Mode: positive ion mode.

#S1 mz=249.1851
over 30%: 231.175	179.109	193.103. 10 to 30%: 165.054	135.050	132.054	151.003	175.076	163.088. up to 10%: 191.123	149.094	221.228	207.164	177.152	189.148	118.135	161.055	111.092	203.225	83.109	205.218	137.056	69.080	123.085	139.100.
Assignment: Ion formula probably C16H25O2+. Some main peaks are unassigned, so the spectrum may be mixed. tR 841 s.

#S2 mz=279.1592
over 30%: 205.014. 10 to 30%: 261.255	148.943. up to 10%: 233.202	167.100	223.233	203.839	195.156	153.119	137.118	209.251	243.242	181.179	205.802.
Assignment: Ion formula C16H23O4+; adduct and structure open. A better scan would help confirm this. Some main peaks are unassigned, so the spectrum may be mixed. tR 842 s.

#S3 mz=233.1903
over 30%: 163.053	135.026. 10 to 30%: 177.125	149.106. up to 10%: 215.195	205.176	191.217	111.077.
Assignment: Ion formula C16H25O+; adduct and structure open. A better scan would help confirm this. Some main peaks are unassigned, so the spectrum may be mixed. tR 845 s.

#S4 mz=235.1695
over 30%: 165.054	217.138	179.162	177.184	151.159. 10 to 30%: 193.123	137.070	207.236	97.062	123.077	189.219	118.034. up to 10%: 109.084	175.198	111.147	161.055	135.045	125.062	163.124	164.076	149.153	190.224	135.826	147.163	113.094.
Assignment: Ion formula C15H23O2+; adduct and structure open. A better scan would help confirm this. Some main peaks are unassigned, so the spectrum may be mixed. tR 850 s.

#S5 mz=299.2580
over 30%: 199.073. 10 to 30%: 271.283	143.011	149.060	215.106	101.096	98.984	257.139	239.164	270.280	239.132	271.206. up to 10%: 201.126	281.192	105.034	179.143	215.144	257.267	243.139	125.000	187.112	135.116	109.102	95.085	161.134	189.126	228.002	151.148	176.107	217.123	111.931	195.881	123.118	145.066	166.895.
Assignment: Ion formula probably C18H35O3+. tR 852 s.

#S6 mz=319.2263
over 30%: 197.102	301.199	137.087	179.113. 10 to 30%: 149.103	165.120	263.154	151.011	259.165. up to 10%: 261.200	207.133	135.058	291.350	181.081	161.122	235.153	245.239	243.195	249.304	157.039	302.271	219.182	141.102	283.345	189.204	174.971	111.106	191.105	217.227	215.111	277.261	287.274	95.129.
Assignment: Ion formula C20H31O3+; adduct and structure open. A better scan would help confirm this. Some main peaks are unassigned, so the spectrum may be mixed. tR 855 s.

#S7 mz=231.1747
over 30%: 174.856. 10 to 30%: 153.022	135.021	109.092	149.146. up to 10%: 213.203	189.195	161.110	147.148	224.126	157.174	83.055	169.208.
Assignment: Ion formula C16H23O+; adduct and structure open. A better scan would help confirm this. Some main peaks are unassigned, so the spectrum may be mixed. tR 862 s.

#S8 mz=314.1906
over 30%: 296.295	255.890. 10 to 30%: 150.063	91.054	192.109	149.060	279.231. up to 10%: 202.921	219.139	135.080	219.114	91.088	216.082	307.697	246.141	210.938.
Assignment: Ion formula probably C23H24N+. Another ion of the same compound would help confirm this. tR 870 s.

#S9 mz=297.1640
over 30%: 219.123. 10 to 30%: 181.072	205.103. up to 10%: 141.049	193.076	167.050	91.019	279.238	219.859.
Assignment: Ion formula C23H21+; adduct and structure open. A better scan would help confirm this. Some main peaks are unassigned, so the spectrum may be mixed. tR 875 s.

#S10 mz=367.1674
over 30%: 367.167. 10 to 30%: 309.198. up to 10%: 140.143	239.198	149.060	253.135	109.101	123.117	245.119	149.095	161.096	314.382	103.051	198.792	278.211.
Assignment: Ion formula probably C22H19N6+. A better scan would help confirm this. tR 875 s.

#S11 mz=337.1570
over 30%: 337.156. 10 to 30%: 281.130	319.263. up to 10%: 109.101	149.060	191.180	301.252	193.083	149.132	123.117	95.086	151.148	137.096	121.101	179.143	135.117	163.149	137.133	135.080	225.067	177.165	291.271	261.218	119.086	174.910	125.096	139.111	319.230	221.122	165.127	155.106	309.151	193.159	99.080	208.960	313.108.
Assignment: Fragments with one fitting formula: 165.127 C11H17O+, 163.149 C12H19+, 151.148 C11H19+, 149.132 C11H17+, 137.133 C10H17+, 137.096 C9H13O+, 135.117 C10H15+, 125.096 C8H13O+, 123.117 C9H15+, 121.101 C9H13+, 119.086 C9H11+, 109.101 C8H13+, 95.086 C7H11+. tR 883 s.

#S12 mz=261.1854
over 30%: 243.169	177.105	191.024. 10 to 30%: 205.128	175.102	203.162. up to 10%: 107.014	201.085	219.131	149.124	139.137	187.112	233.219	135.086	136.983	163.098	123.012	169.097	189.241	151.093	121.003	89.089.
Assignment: Ion formula C17H25O2+; adduct and structure open. A better scan would help confirm this. Some main peaks are unassigned, so the spectrum may be mixed. tR 888 s.

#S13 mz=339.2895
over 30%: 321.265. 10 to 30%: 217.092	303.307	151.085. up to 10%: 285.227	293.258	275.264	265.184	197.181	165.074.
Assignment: Ion formula C21H39O3+; adduct and structure open. A better scan would help confirm this. Some main peaks are unassigned, so the spectrum may be mixed. tR 893 s.

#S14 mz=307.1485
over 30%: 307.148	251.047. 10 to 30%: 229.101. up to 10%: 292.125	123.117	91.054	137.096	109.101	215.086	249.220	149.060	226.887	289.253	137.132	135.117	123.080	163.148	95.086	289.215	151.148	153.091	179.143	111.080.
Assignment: Ion formula probably C24H19+. A better scan would help confirm this. tR 896 s.

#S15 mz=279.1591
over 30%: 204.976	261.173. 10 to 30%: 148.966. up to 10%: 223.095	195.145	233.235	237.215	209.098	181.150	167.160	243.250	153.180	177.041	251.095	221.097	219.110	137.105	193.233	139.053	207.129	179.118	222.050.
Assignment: Ion formula C16H23O4+; adduct and structure open. A better scan would help confirm this. Some main peaks are unassigned, so the spectrum may be mixed. tR 906 s.

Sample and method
Organism or sample type: Homo sapiens
Acquired on: LTQ Orbitrap Velos
Method: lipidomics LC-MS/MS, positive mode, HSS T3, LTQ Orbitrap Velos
Material: primary lung fibroblasts
Time: 0 h
Treatment: icMERS-CoV infection
Data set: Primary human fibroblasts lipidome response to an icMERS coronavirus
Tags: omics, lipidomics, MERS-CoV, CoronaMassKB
